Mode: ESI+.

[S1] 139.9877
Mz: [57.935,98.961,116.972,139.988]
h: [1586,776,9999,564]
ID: Reads as inorganic or metal-containing ion. Confidence 0.80. RT 11.1 min.

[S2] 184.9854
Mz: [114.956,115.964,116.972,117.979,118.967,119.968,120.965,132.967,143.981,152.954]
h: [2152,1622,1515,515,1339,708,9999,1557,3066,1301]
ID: Reads as inorganic or metal-containing ion. Confidence 0.80. RT 11.2 min.

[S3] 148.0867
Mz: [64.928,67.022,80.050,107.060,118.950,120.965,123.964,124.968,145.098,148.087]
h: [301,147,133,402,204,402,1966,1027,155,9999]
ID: The ion is C8H10N3+. This scan alone may not settle the call. RT 11.1 min.

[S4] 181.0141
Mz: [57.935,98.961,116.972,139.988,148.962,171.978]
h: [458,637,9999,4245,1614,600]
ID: Reads as inorganic or metal-containing ion. Confidence 0.80. RT 10.8 min.

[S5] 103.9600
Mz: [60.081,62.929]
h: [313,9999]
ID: Reads as inorganic or metal-containing ion. This scan alone may not settle the call. Confidence 0.78. RT 11.1 min.

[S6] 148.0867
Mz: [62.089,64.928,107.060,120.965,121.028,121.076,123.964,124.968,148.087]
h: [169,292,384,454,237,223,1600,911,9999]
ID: C8H10N3+; most likely C8H9N3 as [M+H]+. No structure assigned. RT 10.6 min.

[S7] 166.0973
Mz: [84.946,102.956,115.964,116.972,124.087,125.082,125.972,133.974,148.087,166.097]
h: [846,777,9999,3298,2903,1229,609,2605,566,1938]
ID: The ion is C8H12N3O+. This scan alone may not settle the call. Some main peaks are unassigned, so the spectrum may be mixed. RT 10.5 min.

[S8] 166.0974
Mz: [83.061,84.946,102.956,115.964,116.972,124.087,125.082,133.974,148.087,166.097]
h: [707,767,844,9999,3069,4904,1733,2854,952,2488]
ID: Ion formula probably C8H12N3O+. This scan alone may not settle the call. Some main peaks are unassigned, so the spectrum may be mixed. RT 11.1 min.

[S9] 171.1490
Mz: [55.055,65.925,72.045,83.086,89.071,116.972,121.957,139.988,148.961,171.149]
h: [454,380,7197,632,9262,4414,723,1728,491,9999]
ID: [M+H]+ of C9H18N2O; best candidate, uncertain: 3-Cyclohexyl-1,1-dimethylurea, CN(C)C(=O)NC1CCCCC1. Confidence 0.57. RT 10.5 min.
Possible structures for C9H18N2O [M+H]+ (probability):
3-Cyclohexyl-1,1-dimethylurea, CN(C)C(=O)NC1CCCCC1 (57%)
other (43%)
Fragment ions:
55.055 = C4H7+
72.045 = C3H6NO+
83.086 = C6H11+
89.071 = C3H9N2O+
171.149 = precursor

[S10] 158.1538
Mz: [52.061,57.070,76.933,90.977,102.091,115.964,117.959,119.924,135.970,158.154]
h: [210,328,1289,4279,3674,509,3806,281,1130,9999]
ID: C9H20NO+; most likely C9H19NO as [M+H]+. No structure assigned. RT 10.4 min.

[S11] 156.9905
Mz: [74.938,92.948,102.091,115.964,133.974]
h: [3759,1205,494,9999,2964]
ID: Reads as inorganic or metal-containing ion. Confidence 0.80. RT 10.2 min.

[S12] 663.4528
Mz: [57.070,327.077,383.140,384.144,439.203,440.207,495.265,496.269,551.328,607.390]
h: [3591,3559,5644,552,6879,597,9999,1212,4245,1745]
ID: Likely Tris(2,4-di-tert-butylphenyl)phosphate, CC(C)(C)c1ccc(OP(=O)(Oc2ccc(C(C)(C)C)cc2C(C)(C)C)Oc2ccc(C(C)(C)C)cc2C(C)(C)C)c(C(C)(C)C)c1 (C42H63O4P, [M+H]+). Likely class: Organic phosphoric acids and derivatives. Confidence 0.81. RT 10.6 min.
Possible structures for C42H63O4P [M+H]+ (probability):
Tris(2,4-di-tert-butylphenyl)phosphate, CC(C)(C)c1ccc(OP(=O)(Oc2ccc(C(C)(C)C)cc2C(C)(C)C)Oc2ccc(C(C)(C)C)cc2C(C)(C)C)c(C(C)(C)C)c1 (81%)
other (19%)
Fragment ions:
57.070 = C4H9+ (*C(C)(C)C)
327.077 = C18H16O4P+
383.140 = C22H24O4P+
439.203 = C26H32O4P+
495.265 = C30H40O4P+
551.328 = C34H48O4P+
607.390 = C38H56O4P+

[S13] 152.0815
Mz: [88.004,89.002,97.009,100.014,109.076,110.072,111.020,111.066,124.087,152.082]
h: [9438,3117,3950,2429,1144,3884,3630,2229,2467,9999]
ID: Ion formula probably C7H10N3O+. RT 10.8 min.

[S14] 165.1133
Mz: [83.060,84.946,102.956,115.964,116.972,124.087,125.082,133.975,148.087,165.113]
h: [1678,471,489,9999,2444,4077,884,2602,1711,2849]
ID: The ion is C8H13N4+. This scan alone may not settle the call. Some main peaks are unassigned, so the spectrum may be mixed. RT 11.1 min.

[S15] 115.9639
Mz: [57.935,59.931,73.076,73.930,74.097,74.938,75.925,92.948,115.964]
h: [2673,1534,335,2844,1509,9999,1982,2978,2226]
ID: Reads as inorganic or metal-containing ion. Confidence 0.80. RT 10.6 min.

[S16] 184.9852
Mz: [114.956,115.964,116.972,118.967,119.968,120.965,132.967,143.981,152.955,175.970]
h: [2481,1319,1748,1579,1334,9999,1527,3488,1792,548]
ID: Reads as inorganic or metal-containing ion. Confidence 0.80. RT 10.2 min.

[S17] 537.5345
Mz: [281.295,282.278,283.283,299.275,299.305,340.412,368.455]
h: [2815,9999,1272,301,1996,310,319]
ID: [M+H]+ of C34H68N2O2; a weak lead is N-[2-(hexadecanoylamino)ethyl]hexadecanamide, CCCCCCCCCCCCCCCC(=O)NCCNC(=O)CCCCCCCCCCCCCCC or something close to it. Likely class: Fatty Acyls. Confidence 0.67. RT 11.2 min.
Possible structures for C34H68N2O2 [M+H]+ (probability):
N-[2-(hexadecanoylamino)ethyl]hexadecanamide, CCCCCCCCCCCCCCCC(=O)NCCNC(=O)CCCCCCCCCCCCCCC (67%)
other (33%)
Fragment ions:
281.295 = C18H37N2+
282.278 = C18H36NO+
299.305 = C18H39N2O+

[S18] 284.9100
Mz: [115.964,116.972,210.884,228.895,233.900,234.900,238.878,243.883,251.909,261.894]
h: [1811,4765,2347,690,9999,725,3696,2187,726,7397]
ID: Reads as inorganic or metal-containing ion. Confidence 0.80. RT 10.4 min.

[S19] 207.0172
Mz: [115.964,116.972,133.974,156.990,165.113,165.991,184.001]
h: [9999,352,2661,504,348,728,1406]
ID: Reads as inorganic or metal-containing ion. This scan alone may not settle the call. Confidence 0.78. RT 10.6 min.

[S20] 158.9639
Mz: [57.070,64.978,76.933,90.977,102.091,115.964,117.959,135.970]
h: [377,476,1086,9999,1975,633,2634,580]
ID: Reads as inorganic or metal-containing ion. Confidence 0.80. RT 11.3 min.

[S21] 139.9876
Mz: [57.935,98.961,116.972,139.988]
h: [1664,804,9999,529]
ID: Reads as inorganic or metal-containing ion. Confidence 0.80. RT 10.6 min.

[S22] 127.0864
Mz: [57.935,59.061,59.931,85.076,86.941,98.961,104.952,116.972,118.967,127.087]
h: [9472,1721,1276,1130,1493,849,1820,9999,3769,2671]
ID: C6H11N2O+; most likely C6H10N2O as [M+H]+. No structure assigned. Some main peaks are unassigned, so the spectrum may be mixed. RT 10.7 min.

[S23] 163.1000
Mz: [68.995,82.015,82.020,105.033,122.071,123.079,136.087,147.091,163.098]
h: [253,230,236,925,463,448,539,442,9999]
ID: No confident match or formula. RT 10.5 min.

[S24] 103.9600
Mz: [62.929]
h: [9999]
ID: Reads as inorganic or metal-containing ion. This scan alone may not settle the call. Confidence 0.78. RT 10.6 min.

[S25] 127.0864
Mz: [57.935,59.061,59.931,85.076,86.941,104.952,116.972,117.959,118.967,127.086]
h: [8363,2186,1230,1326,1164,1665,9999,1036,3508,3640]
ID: C6H11N2O+; most likely C6H10N2O as [M+H]+. No structure assigned. Some main peaks are unassigned, so the spectrum may be mixed. RT 11.2 min.

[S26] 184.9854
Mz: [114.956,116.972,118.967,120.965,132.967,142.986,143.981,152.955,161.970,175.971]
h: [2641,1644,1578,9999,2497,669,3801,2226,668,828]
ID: Reads as inorganic or metal-containing ion. Confidence 0.80. RT 10.7 min.

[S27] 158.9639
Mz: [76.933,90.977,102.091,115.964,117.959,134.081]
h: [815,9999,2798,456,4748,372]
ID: Reads as inorganic or metal-containing ion. Confidence 0.80. RT 10.8 min.

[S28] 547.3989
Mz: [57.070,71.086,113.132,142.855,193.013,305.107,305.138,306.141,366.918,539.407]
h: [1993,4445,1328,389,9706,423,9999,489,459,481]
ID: C33H55O6+; most likely C33H54O6 as [M+H]+. No structure assigned. Likely class: Benzene and substituted derivatives. Confidence 1.00. RT 10.1 min.
Possible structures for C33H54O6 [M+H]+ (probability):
Tris(2-ethylhexyl)trimellitate, CCCCC(CC)COC(=O)c1ccc(C(=O)OCC(CC)CCCC)c(C(=O)OCC(CC)CCCC)c1 (30%)
tris(6-methylheptyl) benzene-1,2,4-tricarboxylate, CC(C)CCCCCOC(=O)c1ccc(C(=O)OCCCCCC(C)C)c(C(=O)OCCCCCC(C)C)c1 (12%)
trioctyl benzene-1,2,4-tricarboxylate, CCCCCCCCOC(=O)c1ccc(C(=O)OCCCCCCCC)c(C(=O)OCCCCCCCC)c1 (11%)
tris(2-ethylhexyl) benzene-1,2,3-tricarboxylate, CCCCC(CC)COC(=O)c1cccc(C(=O)OCC(CC)CCCC)c1C(=O)OCC(CC)CCCC (4%)
tris(6-methylheptyl) benzene-1,2,3-tricarboxylate, CC(C)CCCCCOC(=O)c1cccc(C(=O)OCCCCCC(C)C)c1C(=O)OCCCCCC(C)C (4%)
other (39%)
Fragment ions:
57.070 = C4H9+
71.086 = C5H11+
113.132 = C8H17+
193.013 = C9H5O5+
305.138 = C17H21O5+

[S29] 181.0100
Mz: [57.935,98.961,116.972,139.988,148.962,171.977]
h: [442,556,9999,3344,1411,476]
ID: Reads as inorganic or metal-containing ion. Confidence 0.80. RT 10.3 min.

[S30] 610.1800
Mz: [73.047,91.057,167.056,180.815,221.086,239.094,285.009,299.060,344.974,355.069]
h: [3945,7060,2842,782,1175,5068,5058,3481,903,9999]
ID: Reads as siloxane background ion. Confidence 0.95. RT 10.4 min.

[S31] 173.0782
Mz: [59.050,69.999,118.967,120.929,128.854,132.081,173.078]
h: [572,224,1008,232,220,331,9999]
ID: Low-mass fragments fit 59.050 C3H7O+. RT 11.1 min.

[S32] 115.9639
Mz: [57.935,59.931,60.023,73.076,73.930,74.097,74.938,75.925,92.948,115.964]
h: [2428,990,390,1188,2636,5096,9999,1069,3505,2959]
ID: Reads as inorganic or metal-containing ion. Confidence 0.80. RT 11.1 min.

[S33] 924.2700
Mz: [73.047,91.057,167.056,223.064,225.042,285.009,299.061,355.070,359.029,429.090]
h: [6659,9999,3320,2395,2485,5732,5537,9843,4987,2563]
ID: Reads as siloxane background ion. Confidence 0.95. RT 10.2 min.

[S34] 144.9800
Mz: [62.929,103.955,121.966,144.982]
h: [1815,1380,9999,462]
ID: Reads as inorganic or metal-containing ion. This scan alone may not settle the call. Confidence 0.78. RT 11.0 min.

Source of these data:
Sample origin: Mus musculus
MS platform: Q Exactive
Preparation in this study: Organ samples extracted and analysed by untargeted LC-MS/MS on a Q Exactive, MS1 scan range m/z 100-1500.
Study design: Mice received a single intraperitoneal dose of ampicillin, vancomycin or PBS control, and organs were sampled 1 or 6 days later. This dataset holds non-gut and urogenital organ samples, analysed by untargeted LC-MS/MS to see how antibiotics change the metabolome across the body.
Material: heart
Sex: female
Data set: ABX 3D Mouse Plates 22-28
